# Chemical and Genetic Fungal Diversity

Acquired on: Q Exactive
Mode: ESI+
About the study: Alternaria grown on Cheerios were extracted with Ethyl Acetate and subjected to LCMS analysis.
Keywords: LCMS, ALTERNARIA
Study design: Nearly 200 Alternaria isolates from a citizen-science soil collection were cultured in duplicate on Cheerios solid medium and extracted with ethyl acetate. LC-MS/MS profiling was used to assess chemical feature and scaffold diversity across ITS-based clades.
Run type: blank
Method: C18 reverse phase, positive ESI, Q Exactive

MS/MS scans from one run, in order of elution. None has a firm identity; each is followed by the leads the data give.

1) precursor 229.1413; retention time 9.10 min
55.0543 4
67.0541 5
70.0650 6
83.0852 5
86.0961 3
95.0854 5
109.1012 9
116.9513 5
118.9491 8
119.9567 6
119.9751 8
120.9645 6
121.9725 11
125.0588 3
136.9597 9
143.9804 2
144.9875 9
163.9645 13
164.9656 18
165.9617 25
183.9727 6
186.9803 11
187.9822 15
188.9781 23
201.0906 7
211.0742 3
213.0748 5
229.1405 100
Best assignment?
Low-mass fragments fit 86.0961 C5H12N+, 83.0852 C6H11+, 70.0650 C4H8N+. Possible markers: 70.0650 (proline immonium).

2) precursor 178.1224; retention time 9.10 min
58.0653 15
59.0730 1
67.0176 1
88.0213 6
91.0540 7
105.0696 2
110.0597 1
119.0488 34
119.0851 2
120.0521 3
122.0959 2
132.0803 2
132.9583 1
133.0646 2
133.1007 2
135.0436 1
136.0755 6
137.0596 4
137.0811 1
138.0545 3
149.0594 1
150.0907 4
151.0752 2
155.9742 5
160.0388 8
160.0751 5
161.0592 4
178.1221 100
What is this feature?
Likely formula C11H15NO ([M+H]+, ion C11H16NO+).
Assigned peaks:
58.0653 C3H8N+
67.0176 C4H3O+
91.0540 C7H7+ (loss of C4H9NO)
105.0696 C8H9+ (loss of C3H7NO)
119.0488 C8H7O+ (loss of C3H9N)
119.0851 C9H11+ (loss of C2H5NO)
122.0959 C8H12N+ (loss of C3H4O)
132.0803 C9H10N+ (loss of C2H6O)
133.0646 C9H9O+ (loss of C2H7N)
133.1007 C10H13+ (loss of CH3NO)
136.0755 C8H10NO+ (loss of C3H6)
150.0907 C9H12NO+ (loss of C2H4)
178.1221 C11H16NO+ (precursor)

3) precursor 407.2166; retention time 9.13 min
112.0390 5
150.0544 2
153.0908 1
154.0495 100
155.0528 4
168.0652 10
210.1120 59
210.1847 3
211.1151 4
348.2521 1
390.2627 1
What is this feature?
Candidate ion formulas, none certain: C21H31N2O6+ (81% of fragment height). If C21H31N2O6+: main product ions: 210.1120 C11H16NO3+, 168.0652 C8H10NO3+, 154.0495 C7H8NO3+, 112.0390 C5H6NO2+.

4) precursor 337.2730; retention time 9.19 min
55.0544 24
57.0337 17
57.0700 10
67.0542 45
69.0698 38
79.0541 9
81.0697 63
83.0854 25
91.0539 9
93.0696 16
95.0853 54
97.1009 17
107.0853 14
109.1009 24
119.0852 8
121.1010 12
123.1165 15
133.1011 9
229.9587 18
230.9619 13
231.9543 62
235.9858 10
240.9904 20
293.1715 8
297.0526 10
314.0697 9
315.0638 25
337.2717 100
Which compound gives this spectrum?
Likely the lipid MG 18:2 (C21H38O4, [M+H-H2O]+).
Assigned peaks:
55.0544 C4H7+
57.0337 C3H5O+
57.0700 C4H9+
67.0542 C5H7+
69.0698 C5H9+
79.0541 C6H7+
81.0697 C6H9+
83.0854 C6H11+
91.0539 C7H7+
93.0696 C7H9+
95.0853 C7H11+
97.1009 C7H13+
107.0853 C8H11+
109.1009 C8H13+
119.0852 C9H11+
121.1010 C9H13+
123.1165 C9H15+
133.1011 C10H13+
337.2717 C21H37O3+ (precursor)

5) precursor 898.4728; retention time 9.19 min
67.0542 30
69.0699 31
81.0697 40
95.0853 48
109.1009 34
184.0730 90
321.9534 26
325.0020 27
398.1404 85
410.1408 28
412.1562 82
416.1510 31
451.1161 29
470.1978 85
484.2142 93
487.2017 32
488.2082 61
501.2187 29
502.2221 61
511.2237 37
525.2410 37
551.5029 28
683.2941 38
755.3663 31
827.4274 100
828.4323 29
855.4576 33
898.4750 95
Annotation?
Low-mass fragments fit 109.1009 C8H13+, 95.0853 C7H11+, 81.0697 C6H9+, 69.0699 C5H9+, 67.0542 C5H7+.

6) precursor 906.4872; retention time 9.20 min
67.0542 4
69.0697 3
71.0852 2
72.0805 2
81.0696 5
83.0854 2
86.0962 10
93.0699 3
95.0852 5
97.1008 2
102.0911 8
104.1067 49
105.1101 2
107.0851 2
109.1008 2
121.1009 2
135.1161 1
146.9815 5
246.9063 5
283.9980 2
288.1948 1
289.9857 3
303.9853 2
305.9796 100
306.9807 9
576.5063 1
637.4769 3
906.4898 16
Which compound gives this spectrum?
Low-mass fragments fit 104.1067 C5H14NO+, 102.0911 C5H12NO+, 95.0852 C7H11+, 86.0962 C5H12N+, 81.0696 C6H9+. Possible markers: 104.1067 (choline).

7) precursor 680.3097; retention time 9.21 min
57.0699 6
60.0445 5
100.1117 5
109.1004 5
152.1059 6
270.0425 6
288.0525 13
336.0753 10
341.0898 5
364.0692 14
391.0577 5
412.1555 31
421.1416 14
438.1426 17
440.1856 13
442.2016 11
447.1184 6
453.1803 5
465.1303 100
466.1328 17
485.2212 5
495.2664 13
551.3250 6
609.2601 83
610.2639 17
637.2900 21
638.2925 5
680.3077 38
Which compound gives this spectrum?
Low-mass fragments fit 109.1004 C8H13+, 100.1117 C6H14N+, 60.0445 C2H6NO+, 57.0699 C4H9+.

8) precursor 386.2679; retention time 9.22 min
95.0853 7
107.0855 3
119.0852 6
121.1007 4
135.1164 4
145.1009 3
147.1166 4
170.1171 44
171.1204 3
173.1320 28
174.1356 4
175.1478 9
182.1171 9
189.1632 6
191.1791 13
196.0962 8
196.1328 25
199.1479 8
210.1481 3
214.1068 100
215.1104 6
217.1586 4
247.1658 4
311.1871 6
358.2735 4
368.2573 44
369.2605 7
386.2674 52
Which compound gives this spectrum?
Likely formula C24H35NO3 ([M+H]+, ion C24H36NO3+).
Assigned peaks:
95.0853 C7H11+
119.0852 C9H11+
135.1164 C10H15+
170.1171 C9H16NO2+
173.1320 C13H17+
175.1478 C13H19+
182.1171 C10H16NO2+
189.1632 C14H21+
191.1791 C14H23+
196.0962 C10H14NO3+
196.1328 C11H18NO2+
199.1479 C15H19+
358.2735 C23H36NO2+ (loss of CO)
368.2573 C24H34NO2+ (loss of H2O)
386.2674 C24H36NO3+ (precursor)

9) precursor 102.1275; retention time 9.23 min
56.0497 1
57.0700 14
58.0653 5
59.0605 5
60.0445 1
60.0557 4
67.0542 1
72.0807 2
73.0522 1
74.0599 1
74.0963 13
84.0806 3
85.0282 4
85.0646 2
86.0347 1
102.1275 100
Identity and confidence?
[M+H]+ of C6H15N; best candidate, uncertain: Triethylamine, CCN(CC)CC. Class: Organonitrogen compounds.
Ranked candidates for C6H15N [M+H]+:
Triethylamine, CCN(CC)CC (60%)
N,N-dimethylbutylamine, CCCCN(C)C (4%)
hexylamine, CCCCCCN (3%)
something else (33%)
Assigned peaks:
57.0700 C4H9+ (loss of C2H7N)
58.0653 C3H8N+ (loss of C3H8)
72.0807 C4H10N+ (loss of C2H6)
74.0963 C4H12N+ (loss of C2H4)
102.1275 C6H16N+ (precursor)

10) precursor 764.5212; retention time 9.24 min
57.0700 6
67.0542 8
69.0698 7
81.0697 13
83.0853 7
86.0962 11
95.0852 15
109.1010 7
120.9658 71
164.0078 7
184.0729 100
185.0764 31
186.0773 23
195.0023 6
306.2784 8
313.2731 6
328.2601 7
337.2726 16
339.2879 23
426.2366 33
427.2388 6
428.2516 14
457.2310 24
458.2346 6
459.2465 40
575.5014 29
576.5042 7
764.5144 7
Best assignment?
Tentative composition C41H76NNaO8P+. Another ion of the same compound would help confirm this.
Assigned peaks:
57.0700 C4H9+
67.0542 C5H7+
69.0698 C5H9+
81.0697 C6H9+
83.0853 C6H11+
86.0962 C5H12N+
95.0852 C7H11+
109.1010 C8H13+
164.0078 C2H8NNaO4P+
195.0023 C3H9NaO6P+
306.2784 C20H36NO+
313.2731 C19H37O3+
328.2601 C20H35NNaO+
337.2726 C21H37O3+
339.2879 C21H39O3+
426.2366 C20H38NNaO5P+
428.2516 C20H40NNaO5P+
457.2310 C21H39NaO7P+
459.2465 C21H41NaO7P+
764.5144 C41H76NNaO8P+ (precursor)

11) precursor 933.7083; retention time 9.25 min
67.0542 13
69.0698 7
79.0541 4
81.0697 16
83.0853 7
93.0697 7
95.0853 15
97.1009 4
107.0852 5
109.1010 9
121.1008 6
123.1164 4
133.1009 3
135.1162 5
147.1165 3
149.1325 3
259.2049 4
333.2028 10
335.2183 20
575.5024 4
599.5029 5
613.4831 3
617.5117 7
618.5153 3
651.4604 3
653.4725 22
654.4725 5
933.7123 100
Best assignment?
Tentative composition C57H96NaO8+. The selected precursor is its M+2 isotope peak.

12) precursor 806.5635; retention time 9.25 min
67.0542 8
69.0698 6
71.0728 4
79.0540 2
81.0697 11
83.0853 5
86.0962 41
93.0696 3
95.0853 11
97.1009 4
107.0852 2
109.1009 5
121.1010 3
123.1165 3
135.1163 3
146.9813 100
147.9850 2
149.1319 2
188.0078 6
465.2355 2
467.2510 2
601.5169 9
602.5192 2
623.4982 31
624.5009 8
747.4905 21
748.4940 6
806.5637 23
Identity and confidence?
Likely formula C44H82NO8P ([M+Na]+, ion C44H82NNaO8P+). Class: Glycerophospholipids.
Assigned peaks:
67.0542 C5H7+
69.0698 C5H9+
81.0697 C6H9+
83.0853 C6H11+
86.0962 C5H12N+
95.0853 C7H11+
109.1009 C8H13+
146.9813 C2H5NaO4P+
188.0078 C4H8NNaO4P+
747.4905 C41H73NaO8P+ (loss of C3H9N)
806.5637 C44H82NNaO8P+ (precursor)

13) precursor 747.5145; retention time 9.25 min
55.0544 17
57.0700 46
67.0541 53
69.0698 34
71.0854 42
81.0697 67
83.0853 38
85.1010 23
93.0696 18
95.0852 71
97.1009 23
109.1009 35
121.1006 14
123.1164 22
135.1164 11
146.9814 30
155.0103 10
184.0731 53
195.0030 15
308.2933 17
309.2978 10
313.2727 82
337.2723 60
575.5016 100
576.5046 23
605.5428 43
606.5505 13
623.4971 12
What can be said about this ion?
Low-mass fragments fit 135.1164 C10H15+, 123.1164 C9H15+, 121.1006 C9H13+, 109.1009 C8H13+, 97.1009 C7H13+, 95.0852 C7H11+, 93.0696 C7H9+, 85.1010 C6H13+, 83.0853 C6H11+, 81.0697 C6H9+, 71.0854 C5H11+, 69.0698 C5H9+, 67.0541 C5H7+, 57.0700 C4H9+, 55.0544 C4H7+.

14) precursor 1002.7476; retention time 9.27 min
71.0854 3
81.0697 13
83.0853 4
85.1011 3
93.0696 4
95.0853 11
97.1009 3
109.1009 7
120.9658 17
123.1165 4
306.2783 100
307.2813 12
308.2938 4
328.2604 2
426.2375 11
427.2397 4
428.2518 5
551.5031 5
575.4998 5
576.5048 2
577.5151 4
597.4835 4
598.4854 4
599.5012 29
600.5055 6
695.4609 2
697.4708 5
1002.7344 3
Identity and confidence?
Tentative composition C59H105NO9P+. Another ion of the same compound would help confirm this.
Assigned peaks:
81.0697 C6H9+
83.0853 C6H11+
95.0853 C7H11+
109.1009 C8H13+
306.2783 C20H36NO+
308.2938 C20H38NO+
575.4998 C37H67O4+
599.5012 C39H67O4+

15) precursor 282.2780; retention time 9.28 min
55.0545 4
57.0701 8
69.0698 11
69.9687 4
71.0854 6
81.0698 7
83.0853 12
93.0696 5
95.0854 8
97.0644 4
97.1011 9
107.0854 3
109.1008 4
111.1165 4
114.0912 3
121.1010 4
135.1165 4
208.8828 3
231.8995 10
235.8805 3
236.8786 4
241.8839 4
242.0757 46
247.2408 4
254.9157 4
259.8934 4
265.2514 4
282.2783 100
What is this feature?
Composition C18H36NO+; not identified further. Class: Fatty Acyls.
Assigned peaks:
55.0545 C4H7+
57.0701 C4H9+
69.0698 C5H9+
71.0854 C5H11+
81.0698 C6H9+
83.0853 C6H11+
93.0696 C7H9+
95.0854 C7H11+
97.0644 C6H9O+
97.1011 C7H13+
107.0854 C8H11+
109.1008 C8H13+
111.1165 C8H15+
114.0912 C6H12NO+
121.1010 C9H13+
135.1165 C10H15+
247.2408 C18H31+ (loss of H2O + NH3)
265.2514 C18H33O+ (loss of NH3)
282.2783 C18H36NO+ (precursor)

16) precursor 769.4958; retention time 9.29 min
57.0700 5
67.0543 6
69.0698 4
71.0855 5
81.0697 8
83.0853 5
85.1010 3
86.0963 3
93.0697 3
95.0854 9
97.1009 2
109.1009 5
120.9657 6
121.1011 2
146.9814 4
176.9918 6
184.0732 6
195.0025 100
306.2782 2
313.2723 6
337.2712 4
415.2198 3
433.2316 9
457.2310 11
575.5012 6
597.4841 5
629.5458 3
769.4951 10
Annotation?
Likely formula C40H75O10P ([M+Na]+, ion C40H75NaO10P+). Class: Glycerophospholipids. A better scan would help confirm this.
Assigned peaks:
57.0700 C4H9+
67.0543 C5H7+
69.0698 C5H9+
71.0855 C5H11+
81.0697 C6H9+
83.0853 C6H11+
95.0854 C7H11+
109.1009 C8H13+
146.9814 C2H5NaO4P+
176.9918 C3H7NaO5P+
195.0025 C3H9NaO6P+
313.2723 C19H37O3+
337.2712 C19H38NaO3+
433.2316 C19H39NaO7P+
457.2310 C21H39NaO7P+
769.4951 C40H75NaO10P+ (precursor)

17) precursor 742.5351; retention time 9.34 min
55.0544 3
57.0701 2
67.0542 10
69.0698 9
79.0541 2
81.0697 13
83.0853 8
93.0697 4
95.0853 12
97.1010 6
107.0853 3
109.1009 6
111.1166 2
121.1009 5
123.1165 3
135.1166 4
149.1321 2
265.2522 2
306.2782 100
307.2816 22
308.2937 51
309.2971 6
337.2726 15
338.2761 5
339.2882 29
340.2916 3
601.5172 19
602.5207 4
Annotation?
Tentatively LNAPE 18:1/N-18:2, CCCCCC=CCC=CCCCCCCCC(=O)NCCOP(=O)(O)OCC(O)COC(=O)CCCCCCCC=CCCCCCCCC or a related isomer (C41H76NO8P, [M+H]+). Class: Glycerophospholipids.
Ranked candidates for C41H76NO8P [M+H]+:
LNAPE 18:1/N-18:2, CCCCCC=CCC=CCCCCCCCC(=O)NCCOP(=O)(O)OCC(O)COC(=O)CCCCCCCC=CCCCCCCCC (56%)
something else (44%)
Assigned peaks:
67.0542 C5H7+
69.0698 C5H9+
81.0697 C6H9+
83.0853 C6H11+
95.0853 C7H11+
97.1010 C7H13+
109.1009 C8H13+
121.1009 C9H13+
135.1166 C10H15+
306.2782 C20H36NO+
308.2937 C20H38NO+
337.2726 C21H37O3+
339.2882 C21H39O3+
601.5172 C39H69O4+

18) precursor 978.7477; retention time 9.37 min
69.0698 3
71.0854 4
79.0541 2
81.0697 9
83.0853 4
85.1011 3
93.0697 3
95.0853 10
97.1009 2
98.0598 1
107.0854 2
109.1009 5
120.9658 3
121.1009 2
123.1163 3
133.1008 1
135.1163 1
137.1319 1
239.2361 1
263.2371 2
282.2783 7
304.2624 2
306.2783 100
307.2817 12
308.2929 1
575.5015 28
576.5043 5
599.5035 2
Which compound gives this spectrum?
Low-mass fragments fit 95.0853 C7H11+, 81.0697 C6H9+.

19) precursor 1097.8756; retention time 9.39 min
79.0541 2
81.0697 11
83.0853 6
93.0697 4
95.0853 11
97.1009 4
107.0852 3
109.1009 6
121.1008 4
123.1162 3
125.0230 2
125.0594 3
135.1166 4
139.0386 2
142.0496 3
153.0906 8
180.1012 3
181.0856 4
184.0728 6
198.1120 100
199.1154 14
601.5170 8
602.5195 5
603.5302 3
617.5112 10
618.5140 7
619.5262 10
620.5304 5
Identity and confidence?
Low-mass fragments fit 109.1009 C8H13+, 95.0853 C7H11+, 83.0853 C6H11+, 81.0697 C6H9+.
